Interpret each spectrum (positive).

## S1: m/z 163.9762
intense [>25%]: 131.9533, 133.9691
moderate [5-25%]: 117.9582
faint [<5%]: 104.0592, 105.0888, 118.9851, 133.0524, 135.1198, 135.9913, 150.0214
Likely inorganic or metal-containing ion. This scan alone may not settle the call. RT 16.4 min.

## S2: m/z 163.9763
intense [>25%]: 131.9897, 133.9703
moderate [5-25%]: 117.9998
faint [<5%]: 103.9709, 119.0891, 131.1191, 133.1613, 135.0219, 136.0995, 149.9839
Likely inorganic or metal-containing ion. This scan alone may not settle the call. RT 17.0 min.

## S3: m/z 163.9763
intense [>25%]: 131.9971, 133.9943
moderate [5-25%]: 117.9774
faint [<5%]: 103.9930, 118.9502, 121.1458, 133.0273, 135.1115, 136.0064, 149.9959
Likely inorganic or metal-containing ion. This scan alone may not settle the call. RT 17.4 min.

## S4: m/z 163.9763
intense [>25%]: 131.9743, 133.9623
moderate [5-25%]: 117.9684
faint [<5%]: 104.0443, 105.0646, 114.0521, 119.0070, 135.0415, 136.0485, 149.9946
Likely inorganic or metal-containing ion. This scan alone may not settle the call. RT 17.8 min.

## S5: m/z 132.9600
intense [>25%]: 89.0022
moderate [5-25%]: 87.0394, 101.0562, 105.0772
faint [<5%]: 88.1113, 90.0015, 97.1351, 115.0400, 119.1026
Likely inorganic or metal-containing ion. This scan alone may not settle the call. RT 18.5 min.

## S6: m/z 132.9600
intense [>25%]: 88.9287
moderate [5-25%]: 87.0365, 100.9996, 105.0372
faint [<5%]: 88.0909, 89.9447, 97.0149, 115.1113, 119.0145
Likely inorganic or metal-containing ion. This scan alone may not settle the call. RT 19.0 min.

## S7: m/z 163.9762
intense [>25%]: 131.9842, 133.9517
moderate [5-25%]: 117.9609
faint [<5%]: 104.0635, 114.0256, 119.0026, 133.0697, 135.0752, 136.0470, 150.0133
Reads as nickel adduct ion (NiC7H6O+). This scan alone may not settle the call. RT 19.2 min.

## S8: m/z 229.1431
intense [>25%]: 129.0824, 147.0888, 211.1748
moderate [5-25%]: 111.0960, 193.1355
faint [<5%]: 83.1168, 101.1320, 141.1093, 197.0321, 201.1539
Ion formula probably C12H21O4+. This scan alone may not settle the call. Some main peaks are unassigned, so the spectrum may be mixed. RT 19.2 min.

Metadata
Source: Homo sapiens
Instrument: LTQ Orbitrap Velos (Thermo Scientific)
Study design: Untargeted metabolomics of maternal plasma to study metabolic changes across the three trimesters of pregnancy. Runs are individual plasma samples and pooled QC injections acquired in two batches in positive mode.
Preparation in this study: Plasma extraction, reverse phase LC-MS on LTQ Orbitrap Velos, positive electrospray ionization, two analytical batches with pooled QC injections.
This injection: material: maternal plasma
Project: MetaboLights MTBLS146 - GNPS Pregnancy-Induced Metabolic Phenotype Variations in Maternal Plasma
Tags: Homo sapiens
